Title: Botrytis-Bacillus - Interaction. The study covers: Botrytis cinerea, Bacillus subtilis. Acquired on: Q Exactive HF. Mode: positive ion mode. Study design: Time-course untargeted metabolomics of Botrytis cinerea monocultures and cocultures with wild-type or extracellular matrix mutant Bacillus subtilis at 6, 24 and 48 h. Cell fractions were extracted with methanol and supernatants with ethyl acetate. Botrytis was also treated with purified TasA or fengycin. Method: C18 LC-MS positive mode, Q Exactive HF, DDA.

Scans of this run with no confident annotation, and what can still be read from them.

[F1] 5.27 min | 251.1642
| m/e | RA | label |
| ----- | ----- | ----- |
| 57.0705 | 100 | C4H9+ |
| 195.1016 | 98 | C11H15O3+ (C4H8 lost) |
| 251.1647 | 69 | precursor |
| 139.0386 | 23 | C7H7O3+ |
| 223.1838 | 18 |  |
| 195.1508 | 6 |  |
Annotation: [M+H]+ of C15H22O3; probably 3,5-Di-Tert-Butyl-4-Hydroxybenzoic Acid, CC(C)(C)c1cc(C(=O)O)cc(C(C)(C)C)c1O or a near isomer. Class: Benzene and substituted derivatives.
Possible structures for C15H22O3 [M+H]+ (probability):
  3,5-Di-Tert-Butyl-4-Hydroxybenzoic Acid, CC(C)(C)c1cc(C(=O)O)cc(C(C)(C)C)c1O 22%
  none of these 78%

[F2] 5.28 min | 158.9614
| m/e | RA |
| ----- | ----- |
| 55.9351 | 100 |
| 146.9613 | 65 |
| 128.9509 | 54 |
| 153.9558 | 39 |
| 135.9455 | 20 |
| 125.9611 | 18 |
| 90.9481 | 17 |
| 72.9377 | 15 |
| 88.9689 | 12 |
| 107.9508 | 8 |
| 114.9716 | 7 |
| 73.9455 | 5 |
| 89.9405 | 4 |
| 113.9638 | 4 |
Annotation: Likely inorganic or metal-containing ion.

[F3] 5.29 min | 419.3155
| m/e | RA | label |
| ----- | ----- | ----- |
| 71.0861 | 100 | C5H11+ |
| 149.0234 | 84 | C8H5O3+ |
| 57.0706 | 58 | C4H9+ |
| 85.1017 | 47 | C6H13+ |
| 411.2556 | 5 |  |
| 60.9837 | 4 |  |
Annotation: C26H43O4+; most likely C26H42O4 as [M+H]+. No structure assigned. Class: Benzene and substituted derivatives.
Possible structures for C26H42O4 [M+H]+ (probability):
  Diisononyl phthalate, CC(C)CCCCCCOC(=O)c1ccccc1C(=O)OCCCCCCC(C)C 30%
  Bis(3,5,5-trimethylhexyl) phthalate, CC(CCOC(=O)c1ccccc1C(=O)OCCC(C)CC(C)(C)C)CC(C)(C)C 5%
  bis(2,4-dimethylheptyl) benzene-1,2-dicarboxylate, CCCC(C)CC(C)COC(=O)c1ccccc1C(=O)OCC(C)CC(C)CCC 3%
  none of these 62%

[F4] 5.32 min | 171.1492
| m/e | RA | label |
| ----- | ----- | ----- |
| 89.0714 | 100 | C3H9N2O+ (C6H10 lost) |
| 72.0450 | 93 | C3H6NO+ (C6H13N lost) |
| 171.1493 | 90 | precursor |
| 83.0860 | 23 | C6H11+ (C3H8N2O lost) |
| 100.1127 | 14 | C6H14N+ (C3H5NO lost) |
| 55.0548 | 10 | C4H7+ |
Annotation: C9H19N2O+; most likely C9H18N2O as [M+H]+. No structure assigned.
Possible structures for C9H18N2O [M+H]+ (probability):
  3-Cyclohexyl-1,1-dimethylurea, CN(C)C(=O)NC1CCCCC1 28%
  none of these 72%

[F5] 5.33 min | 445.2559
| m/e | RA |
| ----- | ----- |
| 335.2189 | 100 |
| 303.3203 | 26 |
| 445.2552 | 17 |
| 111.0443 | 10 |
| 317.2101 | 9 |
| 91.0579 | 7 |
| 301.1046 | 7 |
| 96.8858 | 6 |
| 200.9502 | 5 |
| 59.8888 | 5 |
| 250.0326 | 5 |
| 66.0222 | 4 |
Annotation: Fragments with one fitting formula: 111.0443 C6H7O2+. Candidate ion formulas, none certain: C24H38NaO6+ 0.17.

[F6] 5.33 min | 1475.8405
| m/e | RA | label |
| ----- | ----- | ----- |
| 218.2321 | 100 |  |
| 226.1184 | 93 | C10H16N3O3+ |
| 115.0871 | 85 | C5H11N2O+ |
| 136.0758 | 68 | C8H10NO+ |
| 1448.8430 | 51 |  |
| 1377.7609 | 40 |  |
| 249.1606 | 37 | C14H21N2O2+ |
| 1458.8088 | 29 |  |
| 995.4799 | 26 |  |
| 102.0553 | 25 | C4H8NO2+ |
| 124.1120 | 24 | C8H14N+ |
| 198.1233 | 23 | C9H16N3O2+ |
| 389.1811 | 18 |  |
| 1109.5433 | 18 |  |
Annotation: The ion is C74H115N12O19+. Class: Peptidomimetics.

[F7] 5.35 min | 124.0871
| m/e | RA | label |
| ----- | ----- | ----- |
| 124.0870 | 100 | precursor |
| 83.0608 | 11 | C4H7N2+ (C2H3N lost) |
| 85.8757 | 4 |  |
Annotation: The ion is C6H10N3+. A better scan would help confirm this.

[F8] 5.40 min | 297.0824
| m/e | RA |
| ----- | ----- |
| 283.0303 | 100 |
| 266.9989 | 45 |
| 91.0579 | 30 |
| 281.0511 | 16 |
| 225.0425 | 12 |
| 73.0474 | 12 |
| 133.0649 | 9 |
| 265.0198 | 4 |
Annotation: Probably not a sample metabolite as such: iron adduct ion, FeC10H25O4S+.

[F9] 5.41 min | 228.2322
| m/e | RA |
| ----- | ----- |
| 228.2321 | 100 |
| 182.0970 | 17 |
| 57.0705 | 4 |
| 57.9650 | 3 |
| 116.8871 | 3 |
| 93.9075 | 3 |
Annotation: Tentative composition C14H30NO+. A better scan would help confirm this.

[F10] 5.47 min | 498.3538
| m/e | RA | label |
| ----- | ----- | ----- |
| 115.0868 | 100 | C5H11N2O+ |
| 102.0553 | 40 | C4H8NO2+ |
| 70.0658 | 29 | C4H8N+ |
| 84.0449 | 21 | C4H6NO+ |
| 254.2477 | 8 | C16H32NO+ |
Annotation: Tentative composition C26H48N3O6+.

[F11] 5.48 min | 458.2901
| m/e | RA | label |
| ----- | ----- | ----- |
| 74.0970 | 100 | C4H12N+ |
| 217.8353 | 62 |  |
| 119.0857 | 37 | C9H11+ |
| 57.0705 | 14 | C4H9+ |
| 232.8571 | 5 |  |
| 283.8093 | 5 |  |
| 387.0979 | 5 |  |
Annotation: C27H40NO5+; most likely C27H39NO5 as [M+H]+. No structure assigned. A better scan would help confirm this.
Possible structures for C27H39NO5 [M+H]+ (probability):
  CCN(CC)Cc1cc(C2CCC3(CC2)OOC2(OO3)C3CC4CC(C3)CC2C4)ccc1O 30%
  none of these 70%

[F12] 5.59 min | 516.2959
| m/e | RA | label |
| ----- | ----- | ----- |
| 74.0970 | 100 |  |
| 119.0858 | 13 | C9H11+ |
| 57.0706 | 11 | C4H9+ |
| 303.3234 | 5 |  |
Annotation: Tentative composition C29H42NO7+. This ion alone may not settle the call.

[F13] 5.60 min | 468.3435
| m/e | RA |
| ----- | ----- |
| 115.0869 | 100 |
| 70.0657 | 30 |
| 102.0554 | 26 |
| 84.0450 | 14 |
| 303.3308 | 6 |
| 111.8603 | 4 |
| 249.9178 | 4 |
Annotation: Candidate ion formulas, none certain: C25H46N3O5+ 0.80. The first would be C25H45N3O5 as [M+H]+. Under C25H46N3O5+: fragments: 115.0869 C5H11N2O+, 102.0554 C4H8NO2+, 84.0450 C4H6NO+, 70.0657 C4H8N+.

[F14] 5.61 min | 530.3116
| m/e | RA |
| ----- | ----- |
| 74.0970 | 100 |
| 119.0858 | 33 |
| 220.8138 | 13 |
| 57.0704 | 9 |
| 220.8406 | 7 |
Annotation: Candidate ion formulas, none certain: C30H44NO7+ 0.65. Under C30H44NO7+: assigned ions: 119.0858 C9H11+, 74.0970 C4H12N+, 57.0704 C4H9+.

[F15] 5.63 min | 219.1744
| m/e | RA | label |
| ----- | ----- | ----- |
| 219.1742 | 100 | precursor |
| 203.1428 | 23 | C14H19O+ (CH4 lost) |
| 119.0854 | 6 | C9H11+ |
| 121.1012 | 5 | C9H13+ (C6H10O lost) |
| 137.0957 | 5 | C9H13O+ (C6H10 lost) |
| 134.8623 | 5 |  |
Annotation: C15H23O+; most likely C15H22O as [M+H]+. No structure assigned.
Possible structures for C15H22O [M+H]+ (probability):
  Turmerone, CC(C)=CC(=O)CC(C)C1=CCC(C)=CC1 34%
  C=C(C)C1(CCC=C=O)CCC(C)=CC1C 3%
  none of these 63%

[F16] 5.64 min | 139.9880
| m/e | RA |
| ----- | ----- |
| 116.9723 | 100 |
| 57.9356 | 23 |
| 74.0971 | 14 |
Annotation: Likely inorganic or metal-containing ion.

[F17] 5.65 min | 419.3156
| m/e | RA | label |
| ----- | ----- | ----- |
| 71.0861 | 100 | C5H11+ |
| 149.0235 | 91 | C8H5O3+ |
| 57.0706 | 52 | C4H9+ |
| 85.1016 | 52 | C6H13+ |
| 218.8257 | 16 |  |
| 218.8598 | 12 |  |
| 394.8650 | 5 |  |
| 189.0083 | 4 |  |
| 256.8727 | 4 |  |
Annotation: C26H43O4+; most likely C26H42O4 as [M+H]+. No structure assigned. Class: Benzene and substituted derivatives.
Possible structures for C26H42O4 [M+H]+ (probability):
  Diisononyl phthalate, CC(C)CCCCCCOC(=O)c1ccccc1C(=O)OCCCCCCC(C)C 30%
  Bis(3,5,5-trimethylhexyl) phthalate, CC(CCOC(=O)c1ccccc1C(=O)OCCC(C)CC(C)(C)C)CC(C)(C)C 5%
  bis(2,4-dimethylheptyl) benzene-1,2-dicarboxylate, CCCC(C)CC(C)COC(=O)c1ccccc1C(=O)OCC(C)CC(C)CCC 3%
  none of these 62%

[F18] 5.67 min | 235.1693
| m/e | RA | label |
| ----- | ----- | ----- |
| 235.1691 | 100 | precursor |
| 57.0706 | 38 | C4H9+ from *C(C)(C)C |
| 179.1066 | 36 | C11H15O2+ from *c1cc(C=O)cc(C(C)(C)C)c1O |
| 123.0444 | 3 | C7H7O2+ |
| 95.0862 | 2 | C7H11+ |
Annotation: [M+H]+ of C15H22O2, probably 3,5-Ditert-butyl-4-hydroxybenzaldehyde, CC(C)(C)c1cc(C=O)cc(C(C)(C)C)c1O.
Possible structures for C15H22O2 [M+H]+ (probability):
  3,5-Ditert-butyl-4-hydroxybenzaldehyde, CC(C)(C)c1cc(C=O)cc(C(C)(C)C)c1O 88%
  3,5-Di-tert-butylsalicylaldehyde, CC(C)(C)c1cc(C=O)c(O)c(C(C)(C)C)c1 6%
  none of these 6%

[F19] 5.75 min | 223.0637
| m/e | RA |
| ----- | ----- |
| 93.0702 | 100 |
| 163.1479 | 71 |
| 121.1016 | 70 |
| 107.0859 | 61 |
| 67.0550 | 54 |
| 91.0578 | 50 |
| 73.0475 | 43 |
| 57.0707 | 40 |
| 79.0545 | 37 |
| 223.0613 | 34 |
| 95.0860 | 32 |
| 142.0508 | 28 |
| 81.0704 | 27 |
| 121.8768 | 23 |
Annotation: Fragments with one fitting formula: 107.0859 C8H11+, 95.0860 C7H11+, 93.0702 C7H9+, 81.0704 C6H9+, 79.0545 C6H7+.

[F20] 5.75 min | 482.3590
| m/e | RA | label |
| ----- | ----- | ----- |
| 115.0868 | 100 | C5H11N2O+ |
| 70.0657 | 28 | C4H8N+ |
| 102.0554 | 20 | C4H8NO2+ |
| 84.0450 | 12 | C4H6NO+ |
| 218.1809 | 11 |  |
Annotation: Tentative composition C26H48N3O5+.

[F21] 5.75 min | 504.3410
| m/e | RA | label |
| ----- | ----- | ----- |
| 504.3394 | 100 | precursor |
| 137.0686 | 48 | C5H10N2NaO+ |
| 280.0751 | 6 |  |
| 130.9017 | 5 |  |
Annotation: C26H47N3NaO5+; most likely C26H47N3O5 as [M+Na]+. No structure assigned. This ion alone may not settle the call.

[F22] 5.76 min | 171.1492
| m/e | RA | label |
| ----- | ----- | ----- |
| 89.0714 | 100 | C3H9N2O+ (C6H10 lost) |
| 171.1493 | 84 | precursor |
| 72.0450 | 84 | C3H6NO+ (C6H13N lost) |
| 83.0861 | 22 | C6H11+ (C3H8N2O lost) |
| 100.1125 | 13 | C6H14N+ (C3H5NO lost) |
| 55.0550 | 10 | C4H7+ |
Annotation: C9H19N2O+; most likely C9H18N2O as [M+H]+. No structure assigned.
Possible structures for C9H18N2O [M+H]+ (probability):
  3-Cyclohexyl-1,1-dimethylurea, CN(C)C(=O)NC1CCCCC1 28%
  none of these 72%

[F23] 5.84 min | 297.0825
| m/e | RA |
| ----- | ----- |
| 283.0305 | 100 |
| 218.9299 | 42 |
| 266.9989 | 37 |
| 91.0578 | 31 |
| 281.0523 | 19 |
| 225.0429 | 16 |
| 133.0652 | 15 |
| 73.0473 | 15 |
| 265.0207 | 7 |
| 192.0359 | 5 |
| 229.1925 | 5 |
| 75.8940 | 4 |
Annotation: Probably not a sample metabolite as such: iron adduct ion, FeC10H25O4S+.

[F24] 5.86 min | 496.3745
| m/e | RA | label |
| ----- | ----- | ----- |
| 115.0868 | 100 | C5H11N2O+ |
| 70.0658 | 27 | C4H8N+ |
| 102.0552 | 19 | C4H8NO2+ |
| 84.0450 | 13 | C4H6NO+ |
| 220.0260 | 10 |  |
| 89.0598 | 5 |  |
Annotation: Tentative composition C27H50N3O5+.

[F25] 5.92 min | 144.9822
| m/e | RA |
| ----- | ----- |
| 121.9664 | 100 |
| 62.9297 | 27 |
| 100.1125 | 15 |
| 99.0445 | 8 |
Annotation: Likely inorganic or metal-containing ion.

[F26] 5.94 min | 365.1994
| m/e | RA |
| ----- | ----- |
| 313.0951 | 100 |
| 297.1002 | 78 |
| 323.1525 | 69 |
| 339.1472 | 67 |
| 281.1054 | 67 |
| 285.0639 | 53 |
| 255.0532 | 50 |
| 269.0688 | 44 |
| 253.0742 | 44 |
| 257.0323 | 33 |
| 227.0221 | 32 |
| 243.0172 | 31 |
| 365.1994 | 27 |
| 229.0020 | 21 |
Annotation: Probably not a sample metabolite as such: iron adduct ion, FeC16H37O5+.

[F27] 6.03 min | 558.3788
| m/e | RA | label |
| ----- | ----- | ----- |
| 74.0970 | 100 |  |
| 57.0705 | 10 | C4H9+ |
| 133.1014 | 9 | C10H13+ |
| 303.3244 | 9 |  |
| 138.0541 | 7 |  |
| 437.9470 | 6 |  |
| 313.9514 | 6 |  |
Annotation: Tentative composition C33H52NO6+. A better scan would help confirm this.

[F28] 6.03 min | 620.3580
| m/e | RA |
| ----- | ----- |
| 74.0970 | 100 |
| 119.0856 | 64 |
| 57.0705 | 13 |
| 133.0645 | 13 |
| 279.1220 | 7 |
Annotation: Fragments with one fitting formula: 119.0856 C9H11+, 74.0970 C4H12N+.

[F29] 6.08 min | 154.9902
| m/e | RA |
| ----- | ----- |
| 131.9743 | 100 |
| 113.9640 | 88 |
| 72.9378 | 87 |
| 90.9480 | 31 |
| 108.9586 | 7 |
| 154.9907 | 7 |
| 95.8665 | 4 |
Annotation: Likely inorganic or metal-containing ion.
